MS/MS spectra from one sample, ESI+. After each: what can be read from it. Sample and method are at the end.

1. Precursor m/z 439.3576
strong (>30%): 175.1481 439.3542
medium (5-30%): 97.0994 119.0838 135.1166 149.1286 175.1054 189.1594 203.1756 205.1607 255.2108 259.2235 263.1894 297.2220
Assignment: Ion formula probably C30H47O2+. Observed at 6.2 min.

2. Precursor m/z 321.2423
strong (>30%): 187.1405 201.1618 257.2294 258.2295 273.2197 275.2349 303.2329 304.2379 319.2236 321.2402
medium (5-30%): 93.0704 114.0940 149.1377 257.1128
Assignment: Composition C20H33O3+; not identified further. Observed at 6.2 min.

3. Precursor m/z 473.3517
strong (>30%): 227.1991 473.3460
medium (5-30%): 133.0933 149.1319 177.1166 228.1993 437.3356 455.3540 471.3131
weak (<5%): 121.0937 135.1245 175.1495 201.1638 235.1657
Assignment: No formula scored well. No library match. Observed at 6.2 min.

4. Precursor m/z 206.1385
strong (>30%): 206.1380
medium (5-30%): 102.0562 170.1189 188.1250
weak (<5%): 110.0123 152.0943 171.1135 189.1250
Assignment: Ion formula probably C9H20NO4+. This scan alone may not settle the call. Observed at 6.6 min.

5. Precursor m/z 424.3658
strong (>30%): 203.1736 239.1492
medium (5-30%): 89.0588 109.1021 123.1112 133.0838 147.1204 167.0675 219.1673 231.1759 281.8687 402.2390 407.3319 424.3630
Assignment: Ion formula probably C22H50NO6+. This scan alone may not settle the call. Observed at 6.6 min.

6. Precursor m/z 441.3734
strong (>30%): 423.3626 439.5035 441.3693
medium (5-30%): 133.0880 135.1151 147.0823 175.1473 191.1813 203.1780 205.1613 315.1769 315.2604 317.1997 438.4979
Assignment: Ion formula probably C30H49O2+. Some main peaks are unassigned, so the spectrum may be mixed. Observed at 6.6 min.

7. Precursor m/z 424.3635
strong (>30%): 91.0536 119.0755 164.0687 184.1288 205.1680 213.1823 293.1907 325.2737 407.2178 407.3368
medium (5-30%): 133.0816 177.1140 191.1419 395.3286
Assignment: Composition C22H50NO6+; not identified further. This scan alone may not settle the call. Observed at 6.7 min.

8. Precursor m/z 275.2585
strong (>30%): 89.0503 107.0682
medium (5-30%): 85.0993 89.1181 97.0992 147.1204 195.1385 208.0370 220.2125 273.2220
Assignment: Ion formula probably C16H35O3+. This scan alone may not settle the call. Observed at 6.7 min.

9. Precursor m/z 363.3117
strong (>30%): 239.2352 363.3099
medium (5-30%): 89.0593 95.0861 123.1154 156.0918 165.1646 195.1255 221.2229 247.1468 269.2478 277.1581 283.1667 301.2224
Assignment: Ion formula probably C20H43O5+. This scan alone may not settle the call. Some main peaks are unassigned, so the spectrum may be mixed. Observed at 6.8 min.

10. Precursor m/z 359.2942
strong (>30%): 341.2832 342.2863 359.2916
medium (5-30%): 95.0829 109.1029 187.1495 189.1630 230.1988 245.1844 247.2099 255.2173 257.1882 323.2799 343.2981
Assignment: Composition C24H39O2+; not identified further. Observed at 6.8 min.

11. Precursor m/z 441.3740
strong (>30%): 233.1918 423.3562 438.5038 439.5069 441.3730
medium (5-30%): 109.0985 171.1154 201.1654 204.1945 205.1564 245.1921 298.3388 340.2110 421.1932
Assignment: Ion formula probably C30H49O2+. This scan alone may not settle the call. Some main peaks are unassigned, so the spectrum may be mixed. Observed at 6.8 min.

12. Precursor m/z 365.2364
strong (>30%): 109.1013 [C8H13+] 239.2359 [C16H31O+]
medium (5-30%): 84.0909 85.1040 111.1145 113.1339 [C8H17+] 117.0925 [C6H13O2+] 123.1192 127.1510 151.1492 [C11H19+] 191.1772 [C14H23+] 240.2689 325.2239 363.2295
Assignment: Ion formula probably C18H37O5S+. This ion alone may not settle the call. Observed at 6.8 min.

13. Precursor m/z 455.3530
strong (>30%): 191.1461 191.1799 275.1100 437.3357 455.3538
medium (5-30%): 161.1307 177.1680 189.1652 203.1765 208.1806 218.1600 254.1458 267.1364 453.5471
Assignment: Ion formula probably C30H47O3+. Some main peaks are unassigned, so the spectrum may be mixed. Observed at 6.9 min.

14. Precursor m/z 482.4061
strong (>30%): 283.1746 [C12H27O7+]
medium (5-30%): 89.0595 90.0645 133.0861 177.1144 284.1765 465.3783 [C25H53O7+] 482.4032 [C25H56NO7+ precursor]
weak (<5%): 147.1073 229.2171 [C14H29O2+] 230.2289 239.1421 273.2366 479.4136
Assignment: Likely formula C25H52O7 ([M+NH4]+, ion C25H56NO7+). Likely class: Organooxygen compounds. Observed at 7.0 min.
Structure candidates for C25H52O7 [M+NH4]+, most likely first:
- CCCCCCCCCCCCCOCCOCCOCCOCCOCCOCCO (22%)
- CCCCCCCCCCCC(C)OCCOCCOCCOCCOCCOCCO (in silico) (10%)
- other (68%)

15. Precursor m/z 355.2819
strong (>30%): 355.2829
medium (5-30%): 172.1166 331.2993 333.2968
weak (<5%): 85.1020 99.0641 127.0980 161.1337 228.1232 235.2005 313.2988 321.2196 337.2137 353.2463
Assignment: Ion formula probably C21H39O4+. This scan alone may not settle the call. Observed at 7.0 min.

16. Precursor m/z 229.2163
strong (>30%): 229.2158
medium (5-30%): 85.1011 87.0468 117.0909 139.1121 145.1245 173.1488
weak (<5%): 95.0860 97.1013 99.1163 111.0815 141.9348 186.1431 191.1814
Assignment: Ion formula probably C14H29O2+. Observed at 7.0 min.

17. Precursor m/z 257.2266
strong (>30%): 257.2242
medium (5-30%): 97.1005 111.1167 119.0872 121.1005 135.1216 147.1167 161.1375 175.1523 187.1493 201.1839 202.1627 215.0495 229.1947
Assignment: Ion formula probably C19H29+. This scan alone may not settle the call. Observed at 7.0 min.

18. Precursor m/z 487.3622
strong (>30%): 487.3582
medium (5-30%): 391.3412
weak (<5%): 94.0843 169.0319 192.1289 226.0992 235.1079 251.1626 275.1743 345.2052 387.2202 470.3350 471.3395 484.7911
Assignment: Composition C25H52NaO7+; not identified further. This ion alone may not settle the call. Observed at 7.0 min.

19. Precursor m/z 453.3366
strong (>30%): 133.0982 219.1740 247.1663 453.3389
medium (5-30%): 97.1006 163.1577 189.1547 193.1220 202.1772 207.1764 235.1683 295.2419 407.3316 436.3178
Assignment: Ion formula probably C30H45O3+. Observed at 7.2 min.

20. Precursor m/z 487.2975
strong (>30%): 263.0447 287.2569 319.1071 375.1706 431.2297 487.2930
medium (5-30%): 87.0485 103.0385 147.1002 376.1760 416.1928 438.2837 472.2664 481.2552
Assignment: Ion formula probably C29H44O4P+. Observed at 7.2 min.

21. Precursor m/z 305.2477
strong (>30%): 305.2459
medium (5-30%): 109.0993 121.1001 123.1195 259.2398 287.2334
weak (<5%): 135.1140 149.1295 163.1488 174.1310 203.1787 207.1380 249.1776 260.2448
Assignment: Composition C20H33O2+; not identified further. Observed at 7.3 min.

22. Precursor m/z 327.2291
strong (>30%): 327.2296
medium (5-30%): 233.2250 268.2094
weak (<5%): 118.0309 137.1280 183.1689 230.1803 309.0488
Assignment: Composition C20H32NaO2+; not identified further. This ion alone may not settle the call. Observed at 7.3 min.

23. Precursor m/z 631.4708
strong (>30%): 327.2277 368.2546
medium (5-30%): 328.2317 345.2443 [C22H33O3+] 369.2565
Assignment: Ion formula probably C40H64NaO4+. Observed at 7.3 min.

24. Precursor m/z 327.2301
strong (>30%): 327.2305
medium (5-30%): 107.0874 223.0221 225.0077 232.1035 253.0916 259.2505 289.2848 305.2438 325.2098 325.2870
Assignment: Composition C20H32NaO2+; not identified further. This ion alone may not settle the call. Observed at 7.4 min.

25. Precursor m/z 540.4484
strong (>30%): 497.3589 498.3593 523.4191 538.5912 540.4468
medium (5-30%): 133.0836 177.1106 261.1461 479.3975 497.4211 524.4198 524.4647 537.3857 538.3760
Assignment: Ion formula probably C28H62NO8+. This scan alone may not settle the call. Some main peaks are unassigned, so the spectrum may be mixed. Observed at 7.4 min.

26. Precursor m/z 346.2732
strong (>30%): 259.2392 [C19H31+] 305.2449 [C20H33O2+]
medium (5-30%): 95.0852 [C7H11+] 177.1617 [C13H21+] 260.2450 306.2502 346.2772 [C22H36NO2+ precursor]
weak (<5%): 107.0476 109.1192 163.1449 167.1036 179.0977 228.1289 269.2287 [C20H29+]
Assignment: Ion formula probably C22H36NO2+. Observed at 7.4 min.

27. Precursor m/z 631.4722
strong (>30%): 327.2278
medium (5-30%): 328.2294 345.2448 [C22H33O3+] 368.2533 369.2529
Assignment: Ion formula probably C40H64NaO4+. Observed at 7.4 min.

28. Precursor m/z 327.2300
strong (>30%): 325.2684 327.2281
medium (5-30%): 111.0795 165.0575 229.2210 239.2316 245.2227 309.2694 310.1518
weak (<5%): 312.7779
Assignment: Ion formula probably C20H32NaO2+. This ion alone may not settle the call. Observed at 7.4 min.

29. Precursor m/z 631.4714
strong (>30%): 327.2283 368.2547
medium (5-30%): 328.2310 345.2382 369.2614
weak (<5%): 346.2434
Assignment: Ion formula probably C40H64NaO4+. Observed at 7.4 min.

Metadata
Species: Homo sapiens
Instrument: maXis
Preparation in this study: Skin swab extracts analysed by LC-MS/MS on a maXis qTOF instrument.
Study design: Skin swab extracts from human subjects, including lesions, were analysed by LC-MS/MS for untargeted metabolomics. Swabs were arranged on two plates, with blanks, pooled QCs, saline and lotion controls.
Material: skin swab extract
Data set: skin swabs
Repository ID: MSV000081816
